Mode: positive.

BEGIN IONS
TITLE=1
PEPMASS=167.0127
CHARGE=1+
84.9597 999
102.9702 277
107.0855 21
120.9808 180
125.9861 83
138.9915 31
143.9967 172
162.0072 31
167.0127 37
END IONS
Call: Reads as inorganic or metal-containing ion. Confidence 0.80. It comes off at 4.3 min.

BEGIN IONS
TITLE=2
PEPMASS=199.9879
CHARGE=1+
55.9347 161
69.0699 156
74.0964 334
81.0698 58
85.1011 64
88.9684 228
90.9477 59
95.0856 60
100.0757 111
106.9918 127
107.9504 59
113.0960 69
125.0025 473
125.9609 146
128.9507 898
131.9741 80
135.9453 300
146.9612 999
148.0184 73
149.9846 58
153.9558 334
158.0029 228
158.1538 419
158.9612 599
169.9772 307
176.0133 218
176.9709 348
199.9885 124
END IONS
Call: Reads as iron adduct ion (FeC5H8N2O3+). Confidence 0.95. It comes off at 4.4 min.

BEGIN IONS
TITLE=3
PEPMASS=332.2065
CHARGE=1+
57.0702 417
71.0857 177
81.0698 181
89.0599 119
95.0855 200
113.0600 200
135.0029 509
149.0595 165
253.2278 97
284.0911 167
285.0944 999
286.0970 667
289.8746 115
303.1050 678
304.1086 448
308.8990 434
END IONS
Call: Tentative composition C16H30NO6+. A better scan would help confirm this. Much of the strong signal is not assigned to this ion. It comes off at 4.2 min.

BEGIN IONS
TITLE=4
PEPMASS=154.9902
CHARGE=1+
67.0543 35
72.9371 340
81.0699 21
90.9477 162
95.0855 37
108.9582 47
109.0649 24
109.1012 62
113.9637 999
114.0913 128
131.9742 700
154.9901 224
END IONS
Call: Reads as inorganic or metal-containing ion. Confidence 0.80. It comes off at 4.1 min.

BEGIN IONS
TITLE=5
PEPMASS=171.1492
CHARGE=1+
55.0545 22
57.0702 12
69.0699 15
72.0444 294 C3H6NO+
83.0855 78 C6H11+
88.0393 14
88.9525 31
89.0709 583 C3H9N2O+
89.9398 18
90.0743 14
93.0699 14
97.0076 69
107.0855 16
107.9503 20
109.1013 15
120.0236 43
125.0959 21
125.9610 37
130.0079 68
130.0864 15
130.1590 39
130.9663 67
139.0180 15
148.0184 172
148.9769 217
153.0910 25
171.1491 999 precursor
END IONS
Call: [M+H]+ of C9H18N2O; a weak lead is 3-Cyclohexyl-1,1-dimethylurea, CN(C)C(=O)NC1CCCCC1 or something close to it. Confidence 0.57. It comes off at 4.1 min.
Chance of each structure for C9H18N2O [M+H]+: 3-Cyclohexyl-1,1-dimethylurea, CN(C)C(=O)NC1CCCCC1 (0.48) | none of these (0.52)

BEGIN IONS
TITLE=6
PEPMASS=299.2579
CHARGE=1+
55.0546 254 C4H7+
57.0702 738 C4H9+
67.0544 391 C5H7+
69.0700 731 C5H9+
69.9657 255
71.0855 622 C5H11+
81.0698 873 C6H9+
83.0855 999 C6H11+
85.0648 315 C5H9O+
85.1010 412 C6H13+
89.0595 446
95.0856 939 C7H11+
97.1012 970 C7H13+
109.1012 736 C8H13+
111.1168 416 C8H15+
121.1010 267 C9H13+
123.1167 522 C9H15+
133.0859 222
135.1169 216 C10H15+
149.1323 218 C11H17+
161.1321 221 C12H17+
245.2262 219 C18H29+
253.2518 216 C17H33O+
253.8814 208
263.2350 387
276.9013 331
283.1738 256
299.2562 446 precursor
END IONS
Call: Ion C18H35O3+, likely [M+H]+ of C18H34O3; structure open. Class: Fatty Acyls. Confidence 0.81. It comes off at 4.3 min.
Chance of each structure for C18H34O3 [M+H]+: 9-Oxooctadecanoic acid, CCCCCCCCCC(=O)CCCCCCCC(=O)O (0.30) | 10-Oxooctadecanoic acid, CCCCCCCCC(=O)CCCCCCCCC(=O)O (0.05) | FA 18:1+1O, CCCCCCCCC1OC1CCCCCCCC(=O)O (0.04) | none of these (0.61)

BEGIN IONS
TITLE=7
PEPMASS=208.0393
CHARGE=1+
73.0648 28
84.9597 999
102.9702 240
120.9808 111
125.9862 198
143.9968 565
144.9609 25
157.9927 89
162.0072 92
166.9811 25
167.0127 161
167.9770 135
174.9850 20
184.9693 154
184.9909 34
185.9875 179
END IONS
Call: Reads as calcium adduct ion (CaC7H10N3O2+). Confidence 0.63. It comes off at 4.4 min.

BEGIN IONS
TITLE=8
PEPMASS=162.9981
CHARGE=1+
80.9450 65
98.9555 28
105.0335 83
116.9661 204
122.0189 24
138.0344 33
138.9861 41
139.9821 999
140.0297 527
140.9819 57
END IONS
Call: Reads as inorganic or metal-containing ion. Confidence 0.80. It comes off at 4.4 min.

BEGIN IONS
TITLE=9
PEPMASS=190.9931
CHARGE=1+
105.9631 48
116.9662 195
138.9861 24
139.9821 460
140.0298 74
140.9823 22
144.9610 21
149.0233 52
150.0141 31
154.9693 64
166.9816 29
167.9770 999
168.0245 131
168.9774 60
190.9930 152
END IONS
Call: Reads as inorganic or metal-containing ion. Confidence 0.80. It comes off at 4.1 min.

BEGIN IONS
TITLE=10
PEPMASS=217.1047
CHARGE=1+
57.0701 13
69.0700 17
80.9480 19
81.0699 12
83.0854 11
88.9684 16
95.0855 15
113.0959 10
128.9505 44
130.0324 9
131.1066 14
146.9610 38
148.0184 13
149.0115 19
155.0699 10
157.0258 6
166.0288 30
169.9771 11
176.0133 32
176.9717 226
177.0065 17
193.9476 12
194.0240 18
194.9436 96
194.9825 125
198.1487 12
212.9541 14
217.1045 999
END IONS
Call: Low-mass fragments fit 131.1066 C7H15O2+, 81.0699 C6H9+, 57.0701 C4H9+. It comes off at 4.2 min.

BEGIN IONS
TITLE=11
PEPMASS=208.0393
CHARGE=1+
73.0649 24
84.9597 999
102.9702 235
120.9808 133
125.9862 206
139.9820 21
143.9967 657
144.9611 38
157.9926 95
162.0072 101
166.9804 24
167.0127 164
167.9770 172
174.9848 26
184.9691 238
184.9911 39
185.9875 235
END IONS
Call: Reads as calcium adduct ion (CaC7H10N3O2+). Confidence 0.66. It comes off at 4.2 min.

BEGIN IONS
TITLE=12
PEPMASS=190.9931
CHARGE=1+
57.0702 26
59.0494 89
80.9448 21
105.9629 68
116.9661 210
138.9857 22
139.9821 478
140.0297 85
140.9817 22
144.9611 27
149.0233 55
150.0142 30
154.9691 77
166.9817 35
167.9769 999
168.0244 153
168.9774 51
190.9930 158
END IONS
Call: Reads as inorganic or metal-containing ion. Confidence 0.80. It comes off at 4.3 min.

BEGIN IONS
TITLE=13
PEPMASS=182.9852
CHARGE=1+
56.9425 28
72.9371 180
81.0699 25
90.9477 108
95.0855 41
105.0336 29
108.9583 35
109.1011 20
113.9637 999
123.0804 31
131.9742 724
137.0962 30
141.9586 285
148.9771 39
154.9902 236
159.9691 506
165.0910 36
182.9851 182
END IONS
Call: Reads as inorganic or metal-containing ion. Confidence 0.80. It comes off at 4.4 min.

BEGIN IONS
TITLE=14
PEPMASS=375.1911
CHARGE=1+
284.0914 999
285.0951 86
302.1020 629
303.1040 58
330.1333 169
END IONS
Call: Tentative composition C20H27N2O5+. Much of the strong signal is not assigned to this ion. It comes off at 4.3 min.

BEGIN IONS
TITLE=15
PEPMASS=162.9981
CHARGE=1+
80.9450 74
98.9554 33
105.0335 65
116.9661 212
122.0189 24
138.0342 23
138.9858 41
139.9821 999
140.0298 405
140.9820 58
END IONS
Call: Reads as inorganic or metal-containing ion. Confidence 0.80. It comes off at 4.1 min.

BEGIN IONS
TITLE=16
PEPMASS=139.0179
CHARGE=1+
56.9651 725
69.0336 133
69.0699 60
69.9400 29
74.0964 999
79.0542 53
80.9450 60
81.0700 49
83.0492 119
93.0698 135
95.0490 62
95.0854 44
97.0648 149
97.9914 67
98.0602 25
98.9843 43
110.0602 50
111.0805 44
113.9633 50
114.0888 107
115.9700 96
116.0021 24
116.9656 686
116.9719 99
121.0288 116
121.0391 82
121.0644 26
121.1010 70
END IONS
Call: Unassigned. It comes off at 4.3 min.

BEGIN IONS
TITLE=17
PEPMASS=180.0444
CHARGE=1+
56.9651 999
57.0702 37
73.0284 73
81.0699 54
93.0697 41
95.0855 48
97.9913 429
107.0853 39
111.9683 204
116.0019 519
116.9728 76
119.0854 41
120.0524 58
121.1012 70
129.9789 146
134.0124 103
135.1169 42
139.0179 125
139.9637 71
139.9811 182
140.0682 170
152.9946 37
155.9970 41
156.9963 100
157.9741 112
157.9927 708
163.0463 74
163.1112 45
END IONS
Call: Reads as calcium adduct ion (CaC6H10N3O+). Confidence 0.52. It comes off at 4.1 min.

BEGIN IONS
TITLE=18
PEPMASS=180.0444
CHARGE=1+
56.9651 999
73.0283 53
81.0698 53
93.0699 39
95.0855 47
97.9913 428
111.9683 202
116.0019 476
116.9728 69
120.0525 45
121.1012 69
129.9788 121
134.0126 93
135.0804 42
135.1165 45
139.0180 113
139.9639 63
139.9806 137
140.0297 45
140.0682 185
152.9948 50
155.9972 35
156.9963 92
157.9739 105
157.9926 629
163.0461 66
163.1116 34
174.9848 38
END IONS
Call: Low-mass fragments fit 73.0283 C3H5O2+. It comes off at 4.3 min.

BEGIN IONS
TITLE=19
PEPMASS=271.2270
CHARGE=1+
55.0546 145 C4H7+
57.0702 294 C4H9+
67.0543 169 C5H7+
69.0700 451 C5H9+
71.0492 162 C4H7O+
71.0856 158 C5H11+
81.0699 526 C6H9+
83.0855 319 C6H11+
85.0648 181 C5H9O+
95.0854 560 C7H11+
97.1012 323 C7H13+
99.0804 141 C6H11O+
108.0444 231
109.1012 480 C8H13+
111.1168 224 C8H15+
113.0959 113 C7H13O+
121.1011 211 C9H13+
123.1166 212 C9H15+
133.1015 161 C10H13+
135.0029 166
135.1169 172 C10H15+
137.1322 151 C10H17+
147.1165 131 C11H15+
156.0113 999
161.1323 111
217.1949 264 C16H25+
235.2058 206 C16H27O+
271.2284 366 precursor
END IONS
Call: The ion is C16H31O3+. Confidence 0.98. It comes off at 4.1 min.

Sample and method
Mass spectrometer: Q Exactive
Method: C18 positive ESI Q Exactive Plus
Run type: standard
Study: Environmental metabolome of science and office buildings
